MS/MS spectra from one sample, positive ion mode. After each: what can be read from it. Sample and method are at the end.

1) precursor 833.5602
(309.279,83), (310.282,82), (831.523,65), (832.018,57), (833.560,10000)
Ion formula probably C42H82NaO14+. Another ion of the same compound would help confirm this. tR 499 s.

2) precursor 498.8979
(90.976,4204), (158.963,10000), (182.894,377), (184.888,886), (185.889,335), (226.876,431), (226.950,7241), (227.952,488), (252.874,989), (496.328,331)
Probably not a sample metabolite as such: salt cluster ion, C7H3O10F6Na6+. Confidence 0.96. tR 582 s.

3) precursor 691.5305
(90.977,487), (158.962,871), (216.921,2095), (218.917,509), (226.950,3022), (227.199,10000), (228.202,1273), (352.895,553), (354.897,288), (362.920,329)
Reads as inorganic or metal-containing ion. Confidence 0.80. tR 588 s.

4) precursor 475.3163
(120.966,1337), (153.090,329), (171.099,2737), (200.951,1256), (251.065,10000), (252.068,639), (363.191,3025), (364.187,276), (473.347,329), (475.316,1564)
Likely formula C23H49O6P ([M+Na]+, ion C23H49NaO6P+). Likely class: Organic phosphoric acids and derivatives. Confidence 0.79. tR 509 s.
Assigned peaks: 475.316 precursor; 363.191 C15H33NaO6P+; 251.065 C7H17NaO6P+; 171.099 C7H16NaO3+

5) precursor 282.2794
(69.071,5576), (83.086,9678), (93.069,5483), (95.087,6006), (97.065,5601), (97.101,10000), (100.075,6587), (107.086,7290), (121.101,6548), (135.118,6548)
Tentatively the lipid FA 18:1 amide (C18H35NO, [M+H]+). Confidence 0.51. tR 476 s.
Assigned peaks: 135.118 C10H15+; 121.101 C9H13+; 107.086 C8H11+; 100.075 C5H10NO+; 97.101 C7H13+; 97.065 C6H9O+; 93.069 C7H9+; 83.086 C6H11+; 69.071 C5H9+

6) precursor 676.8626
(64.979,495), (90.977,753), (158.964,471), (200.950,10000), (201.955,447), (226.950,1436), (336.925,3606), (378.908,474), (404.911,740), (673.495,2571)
Reads as inorganic or metal-containing ion. Confidence 0.80. tR 590 s.

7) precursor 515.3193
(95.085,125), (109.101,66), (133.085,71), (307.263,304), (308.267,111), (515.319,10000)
Fragments with one fitting formula: 109.101 C8H13+, 95.085 C7H11+. tR 473 s.

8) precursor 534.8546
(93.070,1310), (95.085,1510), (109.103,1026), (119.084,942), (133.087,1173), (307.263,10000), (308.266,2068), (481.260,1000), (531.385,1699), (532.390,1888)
Fragments with one fitting formula: 95.085 C7H11+, 93.070 C7H9+. tR 472 s.

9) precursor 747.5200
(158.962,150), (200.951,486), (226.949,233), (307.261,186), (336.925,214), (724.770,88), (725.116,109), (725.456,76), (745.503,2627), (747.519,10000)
Ranked ion formulas (unconfirmed): C39H77N2O7P2+ 0.09. tR 530 s.

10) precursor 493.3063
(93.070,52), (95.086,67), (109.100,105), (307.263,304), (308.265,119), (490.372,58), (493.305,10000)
Ion formula probably C30H41N2O4+. This scan alone may not settle the call. Confidence 0.76. tR 473 s.
Assigned peaks: 493.305 precursor; 307.263 C20H35O2+; 109.100 C8H13+; 95.086 C7H11+; 93.070 C7H9+

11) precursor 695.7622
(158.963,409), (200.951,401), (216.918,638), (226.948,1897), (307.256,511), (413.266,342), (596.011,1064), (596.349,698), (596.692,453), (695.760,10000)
Reads as inorganic or metal-containing ion. This scan alone may not settle the call. Confidence 0.78. tR 545 s.

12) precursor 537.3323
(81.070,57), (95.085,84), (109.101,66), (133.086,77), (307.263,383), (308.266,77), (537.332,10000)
Fragments with one fitting formula: 109.101 C8H13+, 95.085 C7H11+, 81.070 C6H9+. tR 471 s.

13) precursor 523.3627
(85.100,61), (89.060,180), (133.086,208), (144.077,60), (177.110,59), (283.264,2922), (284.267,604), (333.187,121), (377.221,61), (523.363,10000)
Fragments with one fitting formula: 133.086 C6H13O3+, 89.060 C4H9O2+. tR 485 s.

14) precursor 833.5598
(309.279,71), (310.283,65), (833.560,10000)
Likely formula C42H82O14 ([M+Na]+, ion C42H82NaO14+). Another ion of the same compound would help confirm this. Confidence 0.76. tR 497 s.
Assigned peaks: 833.560 precursor; 309.279 C20H37O2+

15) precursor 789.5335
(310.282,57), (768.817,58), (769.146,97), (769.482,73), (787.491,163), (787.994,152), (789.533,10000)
Ion formula probably C40H78NaO13+. Another ion of the same compound would help confirm this. tR 500 s.

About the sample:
Source given for the study: Marine Sediment
Instrument: impact
Method: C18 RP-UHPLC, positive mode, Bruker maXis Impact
Extract: 50% methanol
Material: marine reef sediment
Study: SEED Sediment Samples Dec 2018
